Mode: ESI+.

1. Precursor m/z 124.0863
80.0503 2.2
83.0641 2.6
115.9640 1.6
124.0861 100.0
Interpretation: Ion formula probably C6H10N3+. It comes off at 730 s.

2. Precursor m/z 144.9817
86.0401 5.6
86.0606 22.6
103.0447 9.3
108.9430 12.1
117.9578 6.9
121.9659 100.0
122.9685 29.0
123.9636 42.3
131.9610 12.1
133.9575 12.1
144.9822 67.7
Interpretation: Reads as inorganic or metal-containing ion. (p = 0.80). It comes off at 732 s.

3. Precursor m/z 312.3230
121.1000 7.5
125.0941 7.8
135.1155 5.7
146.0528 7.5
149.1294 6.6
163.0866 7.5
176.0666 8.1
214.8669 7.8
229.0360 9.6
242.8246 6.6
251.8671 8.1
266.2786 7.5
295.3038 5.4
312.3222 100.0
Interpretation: Ion formula probably C20H42NO+. A better scan would help confirm this. It comes off at 734 s.

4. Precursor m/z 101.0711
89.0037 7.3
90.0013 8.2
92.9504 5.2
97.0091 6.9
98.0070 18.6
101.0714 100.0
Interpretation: Ion formula probably C4H9N2O+. A better scan would help confirm this. It comes off at 736 s.

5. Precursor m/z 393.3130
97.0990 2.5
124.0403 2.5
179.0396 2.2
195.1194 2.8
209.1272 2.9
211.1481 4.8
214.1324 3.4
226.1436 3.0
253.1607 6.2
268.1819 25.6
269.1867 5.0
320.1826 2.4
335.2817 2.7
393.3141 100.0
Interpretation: Ion formula probably C28H41O+. A better scan would help confirm this. (p = 0.71). It comes off at 745 s.
Annotated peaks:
m/z 97.0990 C7H13+
m/z 211.1481 C16H19+ (C12H22O lost)
m/z 393.3141 precursor
Chance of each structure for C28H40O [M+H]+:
29% Ergosta-4,6,8(14),22-tetraen-3-one, CC(C)C(C)C=CC(C)C1CCC2=C3C=CC4=CC(=O)CCC4(C)C3CCC21C
71% not listed

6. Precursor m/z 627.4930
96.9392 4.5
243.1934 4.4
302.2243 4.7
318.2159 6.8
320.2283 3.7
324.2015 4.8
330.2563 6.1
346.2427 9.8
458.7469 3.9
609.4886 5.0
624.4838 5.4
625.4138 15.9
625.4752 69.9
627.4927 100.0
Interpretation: Ion formula probably C40H67O5+. A better scan would help confirm this. It comes off at 748 s.

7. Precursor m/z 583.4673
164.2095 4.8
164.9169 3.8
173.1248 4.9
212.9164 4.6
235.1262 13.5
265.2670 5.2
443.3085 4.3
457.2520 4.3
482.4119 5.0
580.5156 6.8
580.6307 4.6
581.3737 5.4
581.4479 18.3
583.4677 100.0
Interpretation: Ion formula probably C36H64NaO4+. This ion alone may not settle the call. It comes off at 751 s.

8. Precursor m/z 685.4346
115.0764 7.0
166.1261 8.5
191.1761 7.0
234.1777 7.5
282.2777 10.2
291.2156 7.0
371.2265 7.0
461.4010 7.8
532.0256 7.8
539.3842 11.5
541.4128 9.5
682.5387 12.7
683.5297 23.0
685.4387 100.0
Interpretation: Ion formula probably C42H63NaO4P+. This ion alone may not settle the call. It comes off at 752 s.

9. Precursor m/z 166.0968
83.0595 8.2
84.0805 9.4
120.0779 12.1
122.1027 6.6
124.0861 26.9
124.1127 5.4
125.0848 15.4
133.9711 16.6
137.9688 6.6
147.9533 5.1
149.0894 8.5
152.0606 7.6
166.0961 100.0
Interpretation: Ion formula probably C8H12N3O+. A better scan would help confirm this. It comes off at 753 s.

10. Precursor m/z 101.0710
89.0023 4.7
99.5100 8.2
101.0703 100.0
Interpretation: Ion formula probably C4H9N2O+. A better scan would help confirm this. It comes off at 754 s.

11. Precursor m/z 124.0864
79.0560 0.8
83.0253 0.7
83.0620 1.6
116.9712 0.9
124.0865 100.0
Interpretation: Composition C6H10N3+; not identified further. A better scan would help confirm this. It comes off at 754 s.

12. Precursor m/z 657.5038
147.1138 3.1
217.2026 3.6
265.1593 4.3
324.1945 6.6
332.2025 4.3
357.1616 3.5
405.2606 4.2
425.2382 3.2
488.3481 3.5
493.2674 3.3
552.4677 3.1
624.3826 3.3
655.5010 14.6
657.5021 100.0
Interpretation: Ion formula probably C39H70NaO6+. This ion alone may not settle the call. It comes off at 756 s.

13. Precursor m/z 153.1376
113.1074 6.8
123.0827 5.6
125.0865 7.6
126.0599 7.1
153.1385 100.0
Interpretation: Ion formula probably C9H17N2+. A better scan would help confirm this. It comes off at 758 s.

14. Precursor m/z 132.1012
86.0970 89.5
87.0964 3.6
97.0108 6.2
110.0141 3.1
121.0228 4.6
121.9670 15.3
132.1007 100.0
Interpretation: Tentatively Leucine, CC(C)CC(N)C(=O)O or a related isomer (C6H13NO2, [M+H]+). Likely class: Carboxylic acids and derivatives. (p = 0.51). It comes off at 760 s.
Annotated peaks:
m/z 86.0970 C5H12N+ (CH2O2 lost)
m/z 132.1007 precursor
Chance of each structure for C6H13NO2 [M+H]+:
51% Leucine, CC(C)CC(N)C(=O)O
7% Isoleucine, CCC(C)C(N)C(=O)O
42% not listed

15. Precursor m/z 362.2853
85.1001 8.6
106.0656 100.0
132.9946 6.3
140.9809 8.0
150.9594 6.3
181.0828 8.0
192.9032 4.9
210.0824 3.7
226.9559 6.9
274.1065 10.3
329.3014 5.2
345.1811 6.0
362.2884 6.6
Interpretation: Small ions: 85.1001 C6H13+. Ranked ion formulas (unconfirmed): C26H36N+ (score 0.39, explains 34%). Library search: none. It comes off at 760 s.

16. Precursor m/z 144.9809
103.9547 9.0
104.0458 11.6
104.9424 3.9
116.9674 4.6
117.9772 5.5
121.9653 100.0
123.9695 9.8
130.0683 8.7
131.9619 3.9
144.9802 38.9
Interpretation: Reads as inorganic or metal-containing ion. (p = 0.80). It comes off at 764 s.

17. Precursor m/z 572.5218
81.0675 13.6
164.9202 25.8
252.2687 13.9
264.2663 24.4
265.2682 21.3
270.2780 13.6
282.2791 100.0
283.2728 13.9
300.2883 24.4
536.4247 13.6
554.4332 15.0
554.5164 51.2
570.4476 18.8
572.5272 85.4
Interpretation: Tentatively the lipid Cer 34:0;O4 (C34H69NO5, [M+H]+). A better scan would help confirm this. (p = 0.50). It comes off at 768 s.
Annotated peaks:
m/z 252.2687 C17H34N+
m/z 264.2663 C18H34N+
m/z 270.2780 C17H36NO+
m/z 282.2791 C18H36NO+
m/z 300.2883 C18H38NO2+
m/z 554.5164 C34H68NO4+ (H2O lost)
m/z 572.5272 precursor

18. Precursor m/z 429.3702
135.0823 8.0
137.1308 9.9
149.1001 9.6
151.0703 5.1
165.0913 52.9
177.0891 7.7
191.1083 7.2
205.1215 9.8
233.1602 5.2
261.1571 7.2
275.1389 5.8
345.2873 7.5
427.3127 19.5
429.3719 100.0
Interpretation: Ion formula probably C29H49O2+. (p = 0.83). It comes off at 770 s.
Annotated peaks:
m/z 137.1308 C10H17+
m/z 165.0913 C10H13O2+
m/z 177.0891 C11H13O2+
m/z 205.1215 C13H17O2+
m/z 429.3719 precursor

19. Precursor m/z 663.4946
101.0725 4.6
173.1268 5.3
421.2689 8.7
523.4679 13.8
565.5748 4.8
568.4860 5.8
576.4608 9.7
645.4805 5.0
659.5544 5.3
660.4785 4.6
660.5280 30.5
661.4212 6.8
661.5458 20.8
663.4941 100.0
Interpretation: Composition C36H72O8P+; not identified further. A better scan would help confirm this. It comes off at 771 s.

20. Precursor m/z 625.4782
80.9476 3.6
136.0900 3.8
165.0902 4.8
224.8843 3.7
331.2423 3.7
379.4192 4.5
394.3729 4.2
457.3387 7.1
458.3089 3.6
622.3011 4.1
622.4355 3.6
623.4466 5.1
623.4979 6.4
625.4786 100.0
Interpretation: Ion formula probably C38H66NaO5+. This ion alone may not settle the call. It comes off at 772 s.

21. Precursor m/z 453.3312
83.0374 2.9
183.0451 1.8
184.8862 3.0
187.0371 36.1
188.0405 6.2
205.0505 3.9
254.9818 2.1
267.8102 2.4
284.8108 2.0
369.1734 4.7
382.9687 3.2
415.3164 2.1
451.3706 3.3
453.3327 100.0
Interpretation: Ion formula probably C30H45O3+. A better scan would help confirm this. (p = 0.74). It comes off at 773 s.
Annotated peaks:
m/z 183.0451 C12H7O2+
m/z 187.0371 C11H7O3+
m/z 415.3164 C27H43O3+ (C3H2 lost)
m/z 453.3327 precursor

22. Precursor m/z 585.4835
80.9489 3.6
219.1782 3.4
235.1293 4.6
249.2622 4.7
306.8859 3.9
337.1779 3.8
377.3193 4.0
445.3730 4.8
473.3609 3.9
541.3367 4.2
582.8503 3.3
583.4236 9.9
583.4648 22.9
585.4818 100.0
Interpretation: Ion formula probably C38H65O4+. A better scan would help confirm this. It comes off at 777 s.

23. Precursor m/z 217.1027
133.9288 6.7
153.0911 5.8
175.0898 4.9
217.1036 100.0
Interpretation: Reads as inorganic or metal-containing ion. A better scan would help confirm this. (p = 0.74). It comes off at 777 s.

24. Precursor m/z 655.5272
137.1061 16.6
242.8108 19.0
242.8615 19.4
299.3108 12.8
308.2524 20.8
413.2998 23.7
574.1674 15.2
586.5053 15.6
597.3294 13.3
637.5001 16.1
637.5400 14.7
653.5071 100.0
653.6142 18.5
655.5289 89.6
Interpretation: Composition C37H71N2O7+; not identified further. A better scan would help confirm this. It comes off at 788 s.

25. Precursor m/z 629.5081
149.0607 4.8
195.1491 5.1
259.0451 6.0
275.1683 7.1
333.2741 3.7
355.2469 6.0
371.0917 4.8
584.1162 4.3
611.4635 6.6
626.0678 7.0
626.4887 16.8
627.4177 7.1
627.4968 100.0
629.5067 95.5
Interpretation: Ion formula probably C38H70NaO5+. This ion alone may not settle the call. It comes off at 789 s.

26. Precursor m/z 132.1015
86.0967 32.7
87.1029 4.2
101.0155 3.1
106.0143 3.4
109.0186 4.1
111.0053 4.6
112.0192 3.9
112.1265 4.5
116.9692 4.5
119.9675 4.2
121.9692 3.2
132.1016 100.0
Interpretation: Ion C6H14NO2+, likely [M+H]+ of C6H13NO2; structure open. It comes off at 791 s.

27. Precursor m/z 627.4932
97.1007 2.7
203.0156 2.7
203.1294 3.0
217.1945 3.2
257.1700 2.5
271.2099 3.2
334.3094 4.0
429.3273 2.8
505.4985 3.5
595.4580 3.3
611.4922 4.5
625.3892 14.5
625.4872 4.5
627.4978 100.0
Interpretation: Ion formula probably C40H67O5+. A better scan would help confirm this. It comes off at 793 s.

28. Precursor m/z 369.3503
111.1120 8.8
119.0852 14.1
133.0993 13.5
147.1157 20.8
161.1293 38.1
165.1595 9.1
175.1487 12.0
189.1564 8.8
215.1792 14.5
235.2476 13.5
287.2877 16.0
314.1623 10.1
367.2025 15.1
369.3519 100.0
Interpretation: Composition C27H45+; not identified further. A better scan would help confirm this. It comes off at 794 s.

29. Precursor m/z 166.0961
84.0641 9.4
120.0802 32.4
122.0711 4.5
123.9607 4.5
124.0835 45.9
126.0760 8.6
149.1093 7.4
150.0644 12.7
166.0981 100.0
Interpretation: Ion formula probably C8H12N3O+. A better scan would help confirm this. It comes off at 795 s.

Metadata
Sample origin: Mus musculus
Acquired on: maXis
This injection: strain: FVB; treatment: high-fat diet; antibiotics: none; material: feces; extract: ethanol-water (9:1); time: 5 months; health: FVB, NASH driven HCC; method: reverse phase C18, ESI positive, maXis Impact HD
Project: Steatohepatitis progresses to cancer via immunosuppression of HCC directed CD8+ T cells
